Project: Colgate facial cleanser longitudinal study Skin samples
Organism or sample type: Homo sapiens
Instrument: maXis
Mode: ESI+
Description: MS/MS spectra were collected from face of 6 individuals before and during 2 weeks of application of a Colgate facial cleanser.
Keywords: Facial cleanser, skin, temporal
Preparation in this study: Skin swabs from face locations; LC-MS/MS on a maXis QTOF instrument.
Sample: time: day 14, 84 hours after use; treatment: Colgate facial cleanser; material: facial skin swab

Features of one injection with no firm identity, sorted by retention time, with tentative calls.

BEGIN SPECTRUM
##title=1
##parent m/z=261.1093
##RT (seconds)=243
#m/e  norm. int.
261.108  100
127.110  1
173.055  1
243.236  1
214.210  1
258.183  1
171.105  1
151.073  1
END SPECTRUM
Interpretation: Tentative composition C13H18NaO4+.

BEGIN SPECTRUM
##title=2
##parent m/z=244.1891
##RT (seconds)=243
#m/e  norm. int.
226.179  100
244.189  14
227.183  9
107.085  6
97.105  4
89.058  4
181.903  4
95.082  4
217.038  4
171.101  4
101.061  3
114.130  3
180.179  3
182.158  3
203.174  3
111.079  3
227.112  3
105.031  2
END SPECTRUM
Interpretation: [M+H]+ of C13H25NO3; a weak lead is N-Undecanoylglycine, CCCCCCCCCCC(=O)NCC(=O)O or something close to it. A better scan would help confirm this.
Fragment ions: 244.189: C13H26NO3+ precursor | 226.179: C13H24NO2+ | 107.085: C8H11+
Structure candidates for C13H25NO3 [M+H]+, most likely first: 0.52 N-Undecanoylglycine, CCCCCCCCCCC(=O)NCC(=O)O | 0.48 something else

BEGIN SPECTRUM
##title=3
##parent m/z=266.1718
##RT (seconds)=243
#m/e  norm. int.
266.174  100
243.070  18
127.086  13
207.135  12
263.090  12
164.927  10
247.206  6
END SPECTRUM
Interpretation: Ion formula C13H25NNaO3+; adduct and structure open. This ion alone may not settle the call.

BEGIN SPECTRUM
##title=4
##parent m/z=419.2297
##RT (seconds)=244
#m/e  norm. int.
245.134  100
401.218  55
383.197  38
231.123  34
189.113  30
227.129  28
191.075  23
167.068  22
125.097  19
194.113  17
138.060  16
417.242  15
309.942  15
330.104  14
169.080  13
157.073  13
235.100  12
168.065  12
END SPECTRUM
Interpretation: Tentative composition C20H35O9+. A better scan would help confirm this. Some main peaks are unassigned, so the spectrum may be mixed.

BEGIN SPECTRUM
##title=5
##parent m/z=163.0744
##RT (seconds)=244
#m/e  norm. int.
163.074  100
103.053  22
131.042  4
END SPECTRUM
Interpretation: Ion C10H11O2+, likely [M+H]+ of C10H10O2; structure open. A better scan would help confirm this.
Fragment ions: 163.074: C10H11O2+ precursor | 103.053: C8H7+
Structure candidates for C10H10O2 [M+H]+, most likely first: 0.22 2-Methoxy-4-allylidene-2,5-cyclohexadiene-1-one, C=CC=C1C=CC(=O)C(OC)=C1 | 0.06 Benzoylacetone, CC(=O)CC(=O)c1ccccc1 | 0.06 methyl tetracyclo[3.3.0.02,4.03,6]oct-7-ene-4-carboxylate, COC(=O)C12C3C4C=CC3C1C42 | 0.05 Methylcinnamate, COC(=O)C=Cc1ccccc1 | 0.61 something else

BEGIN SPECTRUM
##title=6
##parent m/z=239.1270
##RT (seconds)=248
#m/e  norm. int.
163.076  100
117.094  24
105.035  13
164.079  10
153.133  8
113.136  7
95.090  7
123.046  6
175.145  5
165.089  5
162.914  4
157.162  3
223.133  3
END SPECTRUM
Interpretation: Ion C13H19O4+, likely [M+H]+ of C13H18O4; structure open. A better scan would help confirm this.
Fragment ions: 163.076: C10H11O2+ | 105.035: C7H5O+

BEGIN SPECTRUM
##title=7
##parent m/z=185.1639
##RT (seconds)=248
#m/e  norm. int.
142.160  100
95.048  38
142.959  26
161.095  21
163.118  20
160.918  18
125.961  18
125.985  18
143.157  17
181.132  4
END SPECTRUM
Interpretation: Ion formula C10H21N2O+; adduct and structure open. A better scan would help confirm this.

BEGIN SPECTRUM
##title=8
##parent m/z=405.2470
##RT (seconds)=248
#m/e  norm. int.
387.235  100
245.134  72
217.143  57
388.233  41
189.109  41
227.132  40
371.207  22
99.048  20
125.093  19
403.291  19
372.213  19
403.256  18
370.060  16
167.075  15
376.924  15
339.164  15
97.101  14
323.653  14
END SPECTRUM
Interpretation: Ion formula C20H37O8+; adduct and structure open. A better scan would help confirm this. Some main peaks are unassigned, so the spectrum may be mixed.

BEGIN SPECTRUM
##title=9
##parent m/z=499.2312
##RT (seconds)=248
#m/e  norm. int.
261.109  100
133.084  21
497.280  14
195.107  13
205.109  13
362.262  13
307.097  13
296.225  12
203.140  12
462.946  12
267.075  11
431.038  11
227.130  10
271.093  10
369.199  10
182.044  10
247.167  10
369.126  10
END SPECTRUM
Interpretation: Tentative composition C26H36NaO8+. A better scan would help confirm this.

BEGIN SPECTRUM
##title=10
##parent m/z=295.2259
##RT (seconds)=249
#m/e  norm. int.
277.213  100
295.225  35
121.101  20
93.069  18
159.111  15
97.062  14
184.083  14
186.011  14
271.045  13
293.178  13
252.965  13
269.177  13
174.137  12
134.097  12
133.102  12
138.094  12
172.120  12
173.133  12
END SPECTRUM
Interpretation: Tentative composition C18H31O3+. Some main peaks are unassigned, so the spectrum may be mixed.

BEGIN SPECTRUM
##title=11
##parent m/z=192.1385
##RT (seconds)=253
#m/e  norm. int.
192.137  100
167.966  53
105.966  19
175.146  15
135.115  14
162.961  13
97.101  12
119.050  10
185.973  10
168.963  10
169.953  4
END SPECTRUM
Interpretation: Ion formula C12H18NO+; adduct and structure open. A better scan would help confirm this.

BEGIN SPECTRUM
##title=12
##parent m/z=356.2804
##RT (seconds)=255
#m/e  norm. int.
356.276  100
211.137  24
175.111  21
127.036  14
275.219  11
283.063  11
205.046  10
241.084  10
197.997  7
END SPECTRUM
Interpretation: Tentative composition C20H38NO4+. A better scan would help confirm this.

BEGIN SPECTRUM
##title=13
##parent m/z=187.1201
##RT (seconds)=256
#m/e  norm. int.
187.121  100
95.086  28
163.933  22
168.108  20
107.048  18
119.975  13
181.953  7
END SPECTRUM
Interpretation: Tentative composition C10H16N2Na+. This ion alone may not settle the call.

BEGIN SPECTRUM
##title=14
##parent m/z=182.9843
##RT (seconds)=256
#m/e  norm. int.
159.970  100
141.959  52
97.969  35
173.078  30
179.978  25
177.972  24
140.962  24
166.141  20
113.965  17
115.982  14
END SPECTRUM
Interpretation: Likely inorganic or metal-containing ion.

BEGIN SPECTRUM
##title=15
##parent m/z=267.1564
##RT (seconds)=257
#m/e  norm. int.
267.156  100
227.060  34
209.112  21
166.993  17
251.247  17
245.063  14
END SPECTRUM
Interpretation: Ion formula C13H24NaO4+; adduct and structure open. A better scan would help confirm this. Some main peaks are unassigned, so the spectrum may be mixed.

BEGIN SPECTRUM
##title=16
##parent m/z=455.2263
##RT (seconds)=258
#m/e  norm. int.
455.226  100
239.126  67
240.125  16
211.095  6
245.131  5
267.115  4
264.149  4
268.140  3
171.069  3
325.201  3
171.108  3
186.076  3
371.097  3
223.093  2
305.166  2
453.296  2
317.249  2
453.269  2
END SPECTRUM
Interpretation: Tentative composition C21H36NaO9+.
Fragment ions: 455.226: C21H36NaO9+ precursor | 325.201: C18H29O5+

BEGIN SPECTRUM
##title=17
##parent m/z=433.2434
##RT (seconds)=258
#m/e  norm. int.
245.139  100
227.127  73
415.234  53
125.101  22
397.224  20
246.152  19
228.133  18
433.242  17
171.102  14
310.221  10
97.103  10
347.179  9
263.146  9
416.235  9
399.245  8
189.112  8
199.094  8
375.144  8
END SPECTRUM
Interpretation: Tentative composition C21H37O9+.
Fragment ions: 433.242: C21H37O9+ precursor | 415.234: C21H35O8+ | 397.224: C21H33O7+ | 245.139: C12H21O5+ | 227.127: C12H19O4+ | 189.112: C9H17O4+ | 171.102: C9H15O3+

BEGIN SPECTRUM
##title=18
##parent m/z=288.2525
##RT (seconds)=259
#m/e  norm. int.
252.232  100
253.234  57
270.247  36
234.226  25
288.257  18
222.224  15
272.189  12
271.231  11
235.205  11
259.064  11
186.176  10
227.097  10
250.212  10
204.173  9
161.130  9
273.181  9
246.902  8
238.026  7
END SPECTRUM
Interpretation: Ion C16H34NO3+, likely [M+H]+ of C16H33NO3; structure open. Some main peaks are unassigned, so the spectrum may be mixed.

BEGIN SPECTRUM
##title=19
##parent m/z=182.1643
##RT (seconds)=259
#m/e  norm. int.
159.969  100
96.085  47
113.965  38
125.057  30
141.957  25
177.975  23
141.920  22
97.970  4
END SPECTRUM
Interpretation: Tentative composition C10H20N3+. This ion alone may not settle the call. Some main peaks are unassigned, so the spectrum may be mixed.

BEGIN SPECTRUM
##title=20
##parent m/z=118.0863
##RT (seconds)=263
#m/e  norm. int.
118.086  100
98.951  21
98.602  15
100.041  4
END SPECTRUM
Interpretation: Ion formula C5H12NO2+; adduct and structure open. A better scan would help confirm this.

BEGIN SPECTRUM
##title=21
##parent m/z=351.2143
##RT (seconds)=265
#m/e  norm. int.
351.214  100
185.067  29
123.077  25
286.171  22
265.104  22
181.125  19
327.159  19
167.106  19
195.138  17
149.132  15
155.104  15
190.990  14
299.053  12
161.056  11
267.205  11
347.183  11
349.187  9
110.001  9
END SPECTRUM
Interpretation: Tentative composition C20H31O5+. A better scan would help confirm this. Some main peaks are unassigned, so the spectrum may be mixed.

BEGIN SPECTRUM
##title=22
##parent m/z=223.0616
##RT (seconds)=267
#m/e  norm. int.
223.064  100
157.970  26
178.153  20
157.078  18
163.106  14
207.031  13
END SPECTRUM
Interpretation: Likely siloxane background ion. A better scan would help confirm this.

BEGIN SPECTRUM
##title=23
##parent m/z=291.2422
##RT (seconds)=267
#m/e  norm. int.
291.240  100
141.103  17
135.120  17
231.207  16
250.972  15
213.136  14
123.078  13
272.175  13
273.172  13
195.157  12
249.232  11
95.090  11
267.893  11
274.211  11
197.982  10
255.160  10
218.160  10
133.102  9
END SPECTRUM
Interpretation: Mass differences fit C2H2O to 249.232. By mass alone: 141.103 C7H13N2O+, 133.102 C10H13+. No confident formula. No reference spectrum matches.

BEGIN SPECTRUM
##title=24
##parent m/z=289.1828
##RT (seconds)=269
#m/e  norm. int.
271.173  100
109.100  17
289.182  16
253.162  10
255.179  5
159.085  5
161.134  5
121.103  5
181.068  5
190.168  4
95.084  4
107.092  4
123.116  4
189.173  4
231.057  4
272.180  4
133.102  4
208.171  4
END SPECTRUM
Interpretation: Ion C15H29O3S+, likely [M+H]+ of C15H28O3S; structure open. A better scan would help confirm this.
Fragment ions: 289.182: C15H29O3S+ precursor | 271.173: C15H27O2S+ | 253.162: C15H25OS+ | 161.134: C12H17+ | 159.085: C8H15OS+ | 133.102: C10H13+ | 123.116: C9H15+ | 109.100: C8H13+ | 95.084: C7H11+

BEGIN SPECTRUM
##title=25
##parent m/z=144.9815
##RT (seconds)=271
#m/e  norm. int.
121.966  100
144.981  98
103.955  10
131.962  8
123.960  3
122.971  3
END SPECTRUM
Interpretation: Likely inorganic or metal-containing ion.
